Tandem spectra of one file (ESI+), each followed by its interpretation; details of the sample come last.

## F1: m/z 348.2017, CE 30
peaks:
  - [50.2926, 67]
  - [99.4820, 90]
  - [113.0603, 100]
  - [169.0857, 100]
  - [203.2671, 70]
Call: Ion formula probably C16H30NO7+. This ion alone may not settle the call. Some main peaks are unassigned, so the spectrum may be mixed. The spectrum may be mixed. Retention time: 6.7 min.

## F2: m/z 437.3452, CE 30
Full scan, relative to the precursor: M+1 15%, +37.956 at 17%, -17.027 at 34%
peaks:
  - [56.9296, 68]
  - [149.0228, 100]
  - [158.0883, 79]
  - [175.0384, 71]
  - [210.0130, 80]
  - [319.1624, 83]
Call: Ion formula C26H46NO4+; adduct and structure open. The selected precursor is its M+1 isotope peak. Retention time: 6.7 min.

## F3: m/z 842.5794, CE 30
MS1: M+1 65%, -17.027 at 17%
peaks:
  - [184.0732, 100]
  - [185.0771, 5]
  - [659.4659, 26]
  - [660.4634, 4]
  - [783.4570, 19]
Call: Ion formula probably C46H83NO10P+. The selected precursor is its M+2 isotope peak. Retention time: 6.8 min.

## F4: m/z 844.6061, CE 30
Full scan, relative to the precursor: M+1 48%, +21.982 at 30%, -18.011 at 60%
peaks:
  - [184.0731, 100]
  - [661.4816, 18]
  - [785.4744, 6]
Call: A weak lead: PC 38:3;O2, C46H86NO10P, [M+H]+. Retention time: 6.8 min.
Fragment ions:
184.0731 = C5H15NO4P+

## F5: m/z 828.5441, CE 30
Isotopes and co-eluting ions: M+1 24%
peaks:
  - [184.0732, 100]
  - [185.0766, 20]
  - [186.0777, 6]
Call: Probably PC 40:10, C48H76NO8P, as [M+H]+. The selected precursor is its M+2 isotope peak. Retention time: 6.8 min.

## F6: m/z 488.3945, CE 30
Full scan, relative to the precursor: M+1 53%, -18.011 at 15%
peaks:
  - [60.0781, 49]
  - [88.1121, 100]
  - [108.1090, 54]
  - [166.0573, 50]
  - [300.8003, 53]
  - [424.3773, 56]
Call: Ion formula probably C27H54NO6+. Some main peaks are unassigned, so the spectrum may be mixed. Retention time: 6.8 min.

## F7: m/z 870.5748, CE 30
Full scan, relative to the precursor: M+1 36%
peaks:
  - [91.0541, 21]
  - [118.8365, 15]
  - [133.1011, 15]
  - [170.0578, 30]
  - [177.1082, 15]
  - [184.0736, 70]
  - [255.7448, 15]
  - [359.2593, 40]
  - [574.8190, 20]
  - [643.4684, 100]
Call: By mass alone: 133.1011 C10H13+, 91.0541 C7H7+. Commonly read as 91.0541 (benzyl or tropylium), though other structures fit. Retention time: 6.9 min.

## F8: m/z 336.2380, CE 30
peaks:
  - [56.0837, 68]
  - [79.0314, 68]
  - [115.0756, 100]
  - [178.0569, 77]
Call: Ion formula C16H34NO6+; adduct and structure open. A better scan would help confirm this. Some main peaks are unassigned, so the spectrum may be mixed. The spectrum may be mixed. Retention time: 6.9 min.

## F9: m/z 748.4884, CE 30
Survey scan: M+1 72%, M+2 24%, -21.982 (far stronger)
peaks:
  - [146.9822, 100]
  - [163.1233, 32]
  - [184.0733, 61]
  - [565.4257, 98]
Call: Likely formula C40H72NO8P ([M+Na]+, ion C40H72NNaO8P+). Likely class: Glycerophospholipids. A better scan would help confirm this. Retention time: 6.9 min.
Fragment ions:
146.9822 = C2H5NaO4P+

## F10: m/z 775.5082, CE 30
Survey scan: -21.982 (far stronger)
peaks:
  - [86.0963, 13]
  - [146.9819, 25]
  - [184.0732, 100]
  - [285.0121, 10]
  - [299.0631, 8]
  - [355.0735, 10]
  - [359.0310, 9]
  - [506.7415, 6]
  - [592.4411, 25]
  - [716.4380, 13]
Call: Ion formula C42H74NNaO8P+; adduct and structure open. Likely class: Glycerophospholipids. The selected precursor is its M+1 isotope peak. Retention time: 6.9 min.

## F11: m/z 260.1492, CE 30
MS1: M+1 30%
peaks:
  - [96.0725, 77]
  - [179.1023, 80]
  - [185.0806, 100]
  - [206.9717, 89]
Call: Ion formula probably C12H22NO5+. Some main peaks are unassigned, so the spectrum may be mixed. Retention time: 6.9 min.

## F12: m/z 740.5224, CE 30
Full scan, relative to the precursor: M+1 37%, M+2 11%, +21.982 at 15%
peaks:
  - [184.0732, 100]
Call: Ion formula C41H75NO8P+; adduct and structure open. Likely class: Glycerophospholipids. Retention time: 6.9 min.
Fragment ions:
184.0732 = C5H15NO4P+

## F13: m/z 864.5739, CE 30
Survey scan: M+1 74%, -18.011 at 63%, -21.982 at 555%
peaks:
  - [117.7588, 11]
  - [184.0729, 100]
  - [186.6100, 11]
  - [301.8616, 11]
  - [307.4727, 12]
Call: Likely formula C48H82NO10P ([M+H]+, ion C48H83NO10P+). A better scan would help confirm this. Retention time: 7.0 min.
Fragment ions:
184.0729 = C5H15NO4P+

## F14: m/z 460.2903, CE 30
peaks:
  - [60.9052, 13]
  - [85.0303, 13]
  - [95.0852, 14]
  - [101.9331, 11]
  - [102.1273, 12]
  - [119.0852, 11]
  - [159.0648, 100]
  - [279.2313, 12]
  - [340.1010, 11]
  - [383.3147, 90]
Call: By mass alone: 159.0648 C7H11O4+, 119.0852 C9H11+, 102.1273 C6H16N+, 95.0852 C7H11+. The spectrum may be mixed. Retention time: 7.0 min.

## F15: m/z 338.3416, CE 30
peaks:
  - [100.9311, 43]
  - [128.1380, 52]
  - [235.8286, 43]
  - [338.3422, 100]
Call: Ion formula probably C22H44NO+. A better scan would help confirm this. Some main peaks are unassigned, so the spectrum may be mixed. The spectrum may be mixed. Retention time: 7.0 min.

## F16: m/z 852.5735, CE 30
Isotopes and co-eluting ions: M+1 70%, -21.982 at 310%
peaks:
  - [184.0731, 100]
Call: Ion formula C47H83NO10P+; adduct and structure open. A better scan would help confirm this. Retention time: 7.0 min.
Fragment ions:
184.0731 = C5H15NO4P+

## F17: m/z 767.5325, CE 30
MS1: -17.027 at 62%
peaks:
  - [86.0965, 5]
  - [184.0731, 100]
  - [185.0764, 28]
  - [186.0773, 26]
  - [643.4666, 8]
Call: Ion formula probably C42H76N2O8P+. This ion alone may not settle the call. Retention time: 7.0 min.
Fragment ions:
86.0965 = C5H12N+
184.0731 = C5H15NO4P+

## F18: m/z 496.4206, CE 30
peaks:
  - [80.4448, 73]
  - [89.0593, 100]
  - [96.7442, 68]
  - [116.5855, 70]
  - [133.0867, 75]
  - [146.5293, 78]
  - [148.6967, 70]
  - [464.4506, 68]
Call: Ion formula C26H58NO7+; adduct and structure open. A better scan would help confirm this. Some main peaks are unassigned, so the spectrum may be mixed. Retention time: 7.1 min.

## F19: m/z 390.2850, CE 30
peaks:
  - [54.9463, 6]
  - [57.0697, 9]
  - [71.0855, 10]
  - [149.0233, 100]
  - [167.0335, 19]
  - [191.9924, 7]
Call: Ion formula probably C20H40NO6+. This ion alone may not settle the call. Retention time: 7.1 min.
Fragment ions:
57.0697 = C4H9+
71.0855 = C5H11+
149.0233 = C8H5O3+
167.0335 = C8H7O4+

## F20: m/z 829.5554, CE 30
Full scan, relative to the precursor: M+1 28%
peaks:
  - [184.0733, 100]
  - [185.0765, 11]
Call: Probably PC 40:9, C48H78NO8P, as [M+H]+. The selected precursor is its M+1 isotope peak. Retention time: 7.1 min.

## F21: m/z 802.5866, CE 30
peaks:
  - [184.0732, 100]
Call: Probably PC 36:3;O, C44H82NO9P, as [M+H]+. The selected precursor is its M+2 isotope peak. The spectrum may be mixed. Retention time: 7.3 min.

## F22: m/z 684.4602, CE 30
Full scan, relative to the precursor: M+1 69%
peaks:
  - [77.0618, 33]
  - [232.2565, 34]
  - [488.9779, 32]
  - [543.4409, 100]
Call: Ion formula probably C37H67NO8P+. Likely class: Glycerophospholipids. Retention time: 7.3 min.
Fragment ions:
543.4409 = C35H59O4+

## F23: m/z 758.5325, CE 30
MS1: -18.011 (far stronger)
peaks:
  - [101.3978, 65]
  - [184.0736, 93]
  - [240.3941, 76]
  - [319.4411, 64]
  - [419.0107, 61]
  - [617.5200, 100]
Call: Ion formula probably C41H77NO9P+. Some main peaks are unassigned, so the spectrum may be mixed. Retention time: 7.3 min.

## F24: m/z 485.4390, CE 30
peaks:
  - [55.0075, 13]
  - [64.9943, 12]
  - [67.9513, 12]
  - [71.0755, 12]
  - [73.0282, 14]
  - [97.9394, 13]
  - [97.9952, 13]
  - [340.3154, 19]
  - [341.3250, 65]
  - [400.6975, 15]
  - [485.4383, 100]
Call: Ion formula probably C29H58NO4+. The selected precursor is its M+1 isotope peak. Retention time: 7.3 min.

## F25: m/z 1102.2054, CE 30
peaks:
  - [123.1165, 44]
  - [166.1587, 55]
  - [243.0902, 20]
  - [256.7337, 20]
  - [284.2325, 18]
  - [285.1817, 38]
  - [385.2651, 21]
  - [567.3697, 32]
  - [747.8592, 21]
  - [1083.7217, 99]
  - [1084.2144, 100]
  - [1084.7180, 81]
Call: By mass alone: 166.1587 C11H20N+, 123.1165 C9H15+. Retention time: 7.4 min.

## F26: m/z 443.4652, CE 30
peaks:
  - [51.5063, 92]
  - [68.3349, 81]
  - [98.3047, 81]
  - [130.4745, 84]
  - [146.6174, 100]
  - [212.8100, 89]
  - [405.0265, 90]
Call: Ion formula probably C28H60NO2+. The selected precursor is its M+1 isotope peak. Retention time: 7.4 min.

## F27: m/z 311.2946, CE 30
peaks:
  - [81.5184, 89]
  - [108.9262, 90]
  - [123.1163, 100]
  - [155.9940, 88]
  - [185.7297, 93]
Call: Ion formula probably C20H39O2+. Some main peaks are unassigned, so the spectrum may be mixed. The spectrum may be mixed. Retention time: 7.4 min.

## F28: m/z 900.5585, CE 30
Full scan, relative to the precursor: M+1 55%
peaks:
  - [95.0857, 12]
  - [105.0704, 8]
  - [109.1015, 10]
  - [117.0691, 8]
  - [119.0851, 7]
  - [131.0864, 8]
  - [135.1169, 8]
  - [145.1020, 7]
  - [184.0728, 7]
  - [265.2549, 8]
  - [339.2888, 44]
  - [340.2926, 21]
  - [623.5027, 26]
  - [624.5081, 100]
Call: A weak lead: PI 38:6, C47H79O13P, [M+NH4]+. A better scan would help confirm this. Retention time: 7.4 min.
Fragment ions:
95.0857 = C7H11+
105.0704 = C8H9+
109.1015 = C8H13+
117.0691 = C9H9+
119.0851 = C9H11+
135.1169 = C10H15+
184.0728 = C5H15NO4P+
339.2888 = C21H39O3+
623.5027 = C41H67O4+

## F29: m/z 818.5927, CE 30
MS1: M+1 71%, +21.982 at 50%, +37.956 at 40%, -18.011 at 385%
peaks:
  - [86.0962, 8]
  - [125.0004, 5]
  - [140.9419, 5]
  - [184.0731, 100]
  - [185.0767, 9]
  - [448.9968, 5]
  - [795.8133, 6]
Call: Probably PC 36:2;O2, C44H84NO10P, as [M+H]+. Retention time: 7.4 min.
Fragment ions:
86.0962 = C5H12N+
125.0004 = C2H6O4P+
184.0731 = C5H15NO4P+

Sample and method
Organism or sample type: Caenorhabditis elegans
MS platform: Thermo Orbitrap ID-X Tribrid
Medium: NGM plates with OP50, 51 mM NaCl
Material: whole worms (day 1 adults)
Genotype: wild type
Time: day 1 adult
Method: positive mode lipidomics, C18
This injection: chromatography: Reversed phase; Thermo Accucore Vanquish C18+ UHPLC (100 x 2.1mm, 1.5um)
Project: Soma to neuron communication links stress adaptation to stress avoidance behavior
